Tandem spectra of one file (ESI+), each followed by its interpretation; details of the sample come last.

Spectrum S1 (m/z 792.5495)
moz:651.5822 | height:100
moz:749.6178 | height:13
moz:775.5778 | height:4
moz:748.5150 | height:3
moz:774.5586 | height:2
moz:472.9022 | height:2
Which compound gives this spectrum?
Ion formula C45H79NO8P+; adduct and structure open. This scan alone may not settle the call. Observed at 4954 s.

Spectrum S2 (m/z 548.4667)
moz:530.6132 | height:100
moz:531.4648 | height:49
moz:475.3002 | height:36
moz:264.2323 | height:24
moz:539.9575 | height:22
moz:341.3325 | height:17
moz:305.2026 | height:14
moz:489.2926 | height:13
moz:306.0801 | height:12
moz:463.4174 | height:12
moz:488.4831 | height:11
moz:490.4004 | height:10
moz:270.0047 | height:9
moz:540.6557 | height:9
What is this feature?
Ion formula probably C34H62NO4+. This scan alone may not settle the call. Observed at 4958 s.

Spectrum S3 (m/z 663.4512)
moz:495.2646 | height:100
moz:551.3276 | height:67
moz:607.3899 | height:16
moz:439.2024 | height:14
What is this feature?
Precursor loses C4H8 to 607.3899. Main product ions: 551.3276 C34H48O4P+, 495.2646 C30H40O4P+. [M+H]+ of C42H63O4P, probably Tris(2,4-di-tert-butylphenyl)phosphate, CC(C)(C)c1ccc(OP(=O)(Oc2ccc(C(C)(C)C)cc2C(C)(C)C)Oc2ccc(C(C)(C)C)cc2C(C)(C)C)c(C(C)(C)C)c1. Class: Organic phosphoric acids and derivatives. Observed at 4960 s.
Ranked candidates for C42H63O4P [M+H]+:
80% Tris(2,4-di-tert-butylphenyl)phosphate, CC(C)(C)c1ccc(OP(=O)(Oc2ccc(C(C)(C)C)cc2C(C)(C)C)Oc2ccc(C(C)(C)C)cc2C(C)(C)C)c(C(C)(C)C)c1
4% tris(3,5-ditert-butylphenyl) phosphate, CC(C)(C)c1cc(OP(=O)(Oc2cc(C(C)(C)C)cc(C(C)(C)C)c2)Oc2cc(C(C)(C)C)cc(C(C)(C)C)c2)cc(C(C)(C)C)c1
16% other

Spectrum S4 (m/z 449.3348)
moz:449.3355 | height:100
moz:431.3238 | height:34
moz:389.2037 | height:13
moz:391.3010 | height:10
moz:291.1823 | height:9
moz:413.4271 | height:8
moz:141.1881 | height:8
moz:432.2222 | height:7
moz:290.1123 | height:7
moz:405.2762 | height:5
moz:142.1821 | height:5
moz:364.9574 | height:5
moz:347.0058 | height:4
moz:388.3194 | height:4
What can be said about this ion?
Ion formula probably C26H45N2O4+. This scan alone may not settle the call. Observed at 4962 s.

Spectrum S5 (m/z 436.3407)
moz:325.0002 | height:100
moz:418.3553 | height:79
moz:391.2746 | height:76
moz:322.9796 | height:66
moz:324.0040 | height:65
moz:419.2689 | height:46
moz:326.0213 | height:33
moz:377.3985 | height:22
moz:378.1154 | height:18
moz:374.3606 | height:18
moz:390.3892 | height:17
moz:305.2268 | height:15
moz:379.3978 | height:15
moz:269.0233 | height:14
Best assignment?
Ion formula probably C26H46NO4+. This scan alone may not settle the call. Some main peaks are unassigned, so the spectrum may be mixed. Observed at 4966 s.

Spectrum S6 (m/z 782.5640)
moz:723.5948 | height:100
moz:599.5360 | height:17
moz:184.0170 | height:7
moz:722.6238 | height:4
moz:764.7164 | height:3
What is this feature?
Ion formula C42H82NNaO8P+; adduct and structure open. This scan alone may not settle the call. Observed at 4972 s.

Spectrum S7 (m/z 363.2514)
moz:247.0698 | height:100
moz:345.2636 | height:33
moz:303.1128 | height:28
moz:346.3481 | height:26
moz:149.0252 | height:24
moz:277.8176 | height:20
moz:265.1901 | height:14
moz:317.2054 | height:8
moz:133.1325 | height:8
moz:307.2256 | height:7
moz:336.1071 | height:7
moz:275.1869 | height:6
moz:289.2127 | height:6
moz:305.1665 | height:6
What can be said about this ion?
Ion formula probably C22H35O4+. Some main peaks are unassigned, so the spectrum may be mixed. Observed at 4975 s.

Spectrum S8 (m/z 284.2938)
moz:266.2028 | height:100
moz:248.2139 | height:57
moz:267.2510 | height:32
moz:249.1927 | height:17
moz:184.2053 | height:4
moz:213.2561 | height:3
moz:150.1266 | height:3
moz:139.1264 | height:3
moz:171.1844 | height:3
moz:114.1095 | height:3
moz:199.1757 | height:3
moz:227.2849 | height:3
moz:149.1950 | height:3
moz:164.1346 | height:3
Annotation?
Ion formula probably C18H38NO+. Observed at 4978 s.

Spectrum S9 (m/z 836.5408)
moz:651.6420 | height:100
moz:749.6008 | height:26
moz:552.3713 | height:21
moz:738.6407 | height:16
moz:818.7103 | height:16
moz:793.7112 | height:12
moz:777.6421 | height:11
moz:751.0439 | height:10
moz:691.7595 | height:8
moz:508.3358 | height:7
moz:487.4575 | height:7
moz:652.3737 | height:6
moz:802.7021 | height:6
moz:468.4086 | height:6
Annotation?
Ion formula probably C46H79NO10P+. This scan alone may not settle the call. Observed at 4980 s.

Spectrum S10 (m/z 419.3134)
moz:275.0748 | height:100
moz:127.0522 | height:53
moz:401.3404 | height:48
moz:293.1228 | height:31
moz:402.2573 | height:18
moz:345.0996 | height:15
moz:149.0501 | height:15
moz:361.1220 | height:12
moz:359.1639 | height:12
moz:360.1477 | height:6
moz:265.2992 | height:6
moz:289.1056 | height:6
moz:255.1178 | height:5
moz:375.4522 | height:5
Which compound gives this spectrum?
Ion formula probably C26H43O4+. This scan alone may not settle the call. Some main peaks are unassigned, so the spectrum may be mixed. Observed at 4981 s.

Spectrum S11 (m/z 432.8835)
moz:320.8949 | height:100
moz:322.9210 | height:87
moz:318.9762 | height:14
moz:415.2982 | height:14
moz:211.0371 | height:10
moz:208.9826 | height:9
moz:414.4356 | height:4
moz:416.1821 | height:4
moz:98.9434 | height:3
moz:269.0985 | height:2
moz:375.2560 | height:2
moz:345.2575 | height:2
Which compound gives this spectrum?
Reads as inorganic or metal-containing ion. Observed at 4986 s.

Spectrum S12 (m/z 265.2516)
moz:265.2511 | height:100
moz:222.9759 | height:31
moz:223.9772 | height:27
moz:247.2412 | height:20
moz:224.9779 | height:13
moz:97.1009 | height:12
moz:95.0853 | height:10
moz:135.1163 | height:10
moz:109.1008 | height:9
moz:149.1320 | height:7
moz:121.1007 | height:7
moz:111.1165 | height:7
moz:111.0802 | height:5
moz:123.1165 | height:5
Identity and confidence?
Precursor loses H2O to 247.2412. Assigned ions: 247.2412 C18H31+, 97.1009 C7H13+. Ion formula C18H33O+; adduct and structure open. Class: Fatty Acyls. Observed at 4987 s.

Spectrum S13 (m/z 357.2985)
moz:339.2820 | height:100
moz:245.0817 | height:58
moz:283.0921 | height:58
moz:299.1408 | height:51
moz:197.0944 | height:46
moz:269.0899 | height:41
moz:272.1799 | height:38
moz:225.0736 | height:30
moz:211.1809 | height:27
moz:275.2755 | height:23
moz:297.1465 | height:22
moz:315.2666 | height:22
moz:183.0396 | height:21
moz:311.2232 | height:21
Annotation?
Ion formula probably C21H41O4+. This scan alone may not settle the call. Observed at 4989 s.

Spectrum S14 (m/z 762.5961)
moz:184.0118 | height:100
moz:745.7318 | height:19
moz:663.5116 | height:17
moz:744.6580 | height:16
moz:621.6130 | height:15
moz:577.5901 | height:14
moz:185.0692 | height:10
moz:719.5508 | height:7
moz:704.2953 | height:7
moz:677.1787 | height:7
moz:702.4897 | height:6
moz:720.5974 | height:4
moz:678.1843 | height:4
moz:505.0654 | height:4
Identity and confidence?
Assigned ions: 663.5116 C40H72O5P+, 577.5901 C39H77O2+. Ion formula probably C42H85NO8P+. Observed at 4990 s.

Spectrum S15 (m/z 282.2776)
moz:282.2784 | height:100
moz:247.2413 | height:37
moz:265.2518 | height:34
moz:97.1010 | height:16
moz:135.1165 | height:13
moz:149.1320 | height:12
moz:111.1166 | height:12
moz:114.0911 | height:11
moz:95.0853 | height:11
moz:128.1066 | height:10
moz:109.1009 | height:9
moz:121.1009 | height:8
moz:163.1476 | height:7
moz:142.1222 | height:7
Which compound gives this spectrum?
Precursor loses NH3 to 265.2518, H2O + NH3 to 247.2413. Fragments: 265.2518 C18H33O+, 247.2413 C18H31+, 135.1165 C10H15+, 97.1010 C7H13+. A weak lead: FA 18:1 amide, C18H35NO, [M+H]+. Observed at 4993 s.

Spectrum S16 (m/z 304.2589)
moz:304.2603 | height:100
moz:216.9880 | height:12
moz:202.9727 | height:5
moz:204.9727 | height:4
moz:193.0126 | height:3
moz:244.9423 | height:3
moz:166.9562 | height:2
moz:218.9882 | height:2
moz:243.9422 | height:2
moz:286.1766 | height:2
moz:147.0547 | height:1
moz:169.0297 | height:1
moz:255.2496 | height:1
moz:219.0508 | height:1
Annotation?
Ion formula C18H35NNaO+; adduct and structure open. Another ion of the same compound would help confirm this. Observed at 4996 s.

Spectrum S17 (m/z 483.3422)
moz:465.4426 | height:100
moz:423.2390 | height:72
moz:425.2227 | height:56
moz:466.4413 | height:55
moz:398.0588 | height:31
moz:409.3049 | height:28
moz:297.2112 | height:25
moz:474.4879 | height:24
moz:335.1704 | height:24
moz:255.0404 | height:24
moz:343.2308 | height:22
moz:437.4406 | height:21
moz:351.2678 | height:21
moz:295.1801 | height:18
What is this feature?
Ion formula probably C29H48NaO4+. This scan alone may not settle the call. Observed at 4998 s.

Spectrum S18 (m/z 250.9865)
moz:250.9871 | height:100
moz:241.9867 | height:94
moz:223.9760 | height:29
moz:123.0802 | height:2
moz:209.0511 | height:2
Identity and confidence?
Reads as inorganic or metal-containing ion. Observed at 4999 s.

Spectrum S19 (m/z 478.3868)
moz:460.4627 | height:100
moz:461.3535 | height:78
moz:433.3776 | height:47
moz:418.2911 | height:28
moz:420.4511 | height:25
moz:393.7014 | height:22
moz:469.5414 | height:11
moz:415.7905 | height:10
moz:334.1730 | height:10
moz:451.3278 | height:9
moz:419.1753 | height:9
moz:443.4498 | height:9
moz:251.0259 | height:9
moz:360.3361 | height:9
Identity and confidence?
Ion formula probably C29H52NO4+. Observed at 5004 s.

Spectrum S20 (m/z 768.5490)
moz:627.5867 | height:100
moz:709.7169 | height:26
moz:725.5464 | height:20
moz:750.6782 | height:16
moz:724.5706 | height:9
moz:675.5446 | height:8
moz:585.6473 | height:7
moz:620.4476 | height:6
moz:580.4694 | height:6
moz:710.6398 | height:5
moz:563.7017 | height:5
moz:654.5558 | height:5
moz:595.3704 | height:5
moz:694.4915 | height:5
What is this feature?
Precursor loses HNCO to 725.5464. Fragment formulas: 725.5464 C42H78O7P+, 675.5446 C42H76O4P+, 580.4694 C31H67NO6P+. Ion formula probably C43H79NO8P+. Observed at 5007 s.

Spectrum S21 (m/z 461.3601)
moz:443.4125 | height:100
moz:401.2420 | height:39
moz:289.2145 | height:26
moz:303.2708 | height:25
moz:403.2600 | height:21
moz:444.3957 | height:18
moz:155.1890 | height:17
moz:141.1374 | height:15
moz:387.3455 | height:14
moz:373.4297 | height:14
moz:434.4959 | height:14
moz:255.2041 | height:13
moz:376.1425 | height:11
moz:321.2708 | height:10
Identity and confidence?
Ion formula probably C29H49O4+. This scan alone may not settle the call. Observed at 5010 s.

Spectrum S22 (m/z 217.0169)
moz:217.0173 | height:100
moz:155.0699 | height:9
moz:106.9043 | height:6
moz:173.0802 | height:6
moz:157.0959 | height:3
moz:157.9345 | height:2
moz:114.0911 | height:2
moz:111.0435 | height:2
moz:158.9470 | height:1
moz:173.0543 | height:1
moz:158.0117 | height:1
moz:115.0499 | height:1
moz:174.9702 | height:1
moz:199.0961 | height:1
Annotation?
Formula: undetermined. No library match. Observed at 5011 s.

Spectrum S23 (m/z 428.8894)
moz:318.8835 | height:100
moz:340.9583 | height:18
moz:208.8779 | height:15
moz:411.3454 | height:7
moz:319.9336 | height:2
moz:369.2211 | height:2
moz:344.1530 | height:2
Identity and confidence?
Ion formula C9H16Cl6O4P+; adduct and structure open. This scan alone may not settle the call. Observed at 5013 s.

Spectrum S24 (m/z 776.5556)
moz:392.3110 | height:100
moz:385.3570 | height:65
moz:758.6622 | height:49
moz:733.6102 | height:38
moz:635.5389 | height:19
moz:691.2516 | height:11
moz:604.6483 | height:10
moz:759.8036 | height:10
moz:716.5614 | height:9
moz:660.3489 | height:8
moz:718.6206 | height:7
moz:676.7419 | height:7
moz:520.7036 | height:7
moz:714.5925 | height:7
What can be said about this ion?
Precursor loses C2H8NO4P to 635.5389. Ion formula probably C45H79NO7P+. Observed at 5014 s.

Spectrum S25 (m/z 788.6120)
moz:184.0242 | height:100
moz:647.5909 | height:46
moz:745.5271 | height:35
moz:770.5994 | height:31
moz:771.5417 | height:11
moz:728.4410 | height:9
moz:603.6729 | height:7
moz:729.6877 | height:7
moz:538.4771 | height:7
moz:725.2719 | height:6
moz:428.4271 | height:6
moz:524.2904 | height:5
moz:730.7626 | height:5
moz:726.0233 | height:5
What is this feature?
Likely the lipid PE 39:1 (C44H86NO8P, [M+H]+). Observed at 5016 s.

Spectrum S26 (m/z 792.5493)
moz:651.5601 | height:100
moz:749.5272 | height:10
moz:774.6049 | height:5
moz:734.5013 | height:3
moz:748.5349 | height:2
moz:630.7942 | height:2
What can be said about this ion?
Ion formula C45H79NO8P+; adduct and structure open. This scan alone may not settle the call. Observed at 5021 s.

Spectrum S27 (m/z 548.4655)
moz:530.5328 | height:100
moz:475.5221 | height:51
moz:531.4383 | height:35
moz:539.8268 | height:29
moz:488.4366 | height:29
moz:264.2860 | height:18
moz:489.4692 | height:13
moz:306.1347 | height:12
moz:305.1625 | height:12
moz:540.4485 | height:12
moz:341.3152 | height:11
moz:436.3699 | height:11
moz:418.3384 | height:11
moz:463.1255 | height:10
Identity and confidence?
Ion formula probably C34H62NO4+. Some main peaks are unassigned, so the spectrum may be mixed. Observed at 5023 s.

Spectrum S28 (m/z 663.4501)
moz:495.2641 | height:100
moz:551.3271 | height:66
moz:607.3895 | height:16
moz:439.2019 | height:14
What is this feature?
Precursor loses C4H8 to 607.3895. Main product ions: 607.3895 C38H56O4P+, 551.3271 C34H48O4P+, 495.2641 C30H40O4P+, 439.2019 C26H32O4P+. [M+H]+ of C42H63O4P, probably Tris(2,4-di-tert-butylphenyl)phosphate, CC(C)(C)c1ccc(OP(=O)(Oc2ccc(C(C)(C)C)cc2C(C)(C)C)Oc2ccc(C(C)(C)C)cc2C(C)(C)C)c(C(C)(C)C)c1. Class: Organic phosphoric acids and derivatives. Observed at 5026 s.
Ranked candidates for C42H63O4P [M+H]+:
80% Tris(2,4-di-tert-butylphenyl)phosphate, CC(C)(C)c1ccc(OP(=O)(Oc2ccc(C(C)(C)C)cc2C(C)(C)C)Oc2ccc(C(C)(C)C)cc2C(C)(C)C)c(C(C)(C)C)c1
4% tris(3,5-ditert-butylphenyl) phosphate, CC(C)(C)c1cc(OP(=O)(Oc2cc(C(C)(C)C)cc(C(C)(C)C)c2)Oc2cc(C(C)(C)C)cc(C(C)(C)C)c2)cc(C(C)(C)C)c1
16% other

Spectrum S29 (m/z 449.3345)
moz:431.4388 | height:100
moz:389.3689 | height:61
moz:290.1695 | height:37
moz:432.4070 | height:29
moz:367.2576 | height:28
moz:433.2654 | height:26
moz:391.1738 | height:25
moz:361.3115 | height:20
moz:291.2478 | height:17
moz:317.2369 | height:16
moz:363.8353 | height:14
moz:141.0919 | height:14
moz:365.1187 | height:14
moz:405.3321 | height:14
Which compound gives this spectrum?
Ion formula probably C26H45N2O4+. This scan alone may not settle the call. Observed at 5028 s.

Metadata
Source: Mus musculus
Mass spectrometer: LTQ Orbitrap Velos
Preparation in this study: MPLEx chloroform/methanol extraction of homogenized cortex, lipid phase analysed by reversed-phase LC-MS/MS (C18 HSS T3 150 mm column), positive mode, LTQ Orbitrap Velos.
Treatment: West Nile virus E218A mutant
Strain: C57BL/6J
Method: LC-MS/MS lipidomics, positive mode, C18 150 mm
Material: brain cortex
Time: 1 days
Extract: MPLEx chloroform/methanol, lipid phase
Data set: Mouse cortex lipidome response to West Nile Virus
Tags: omics, lipidomics, WNV
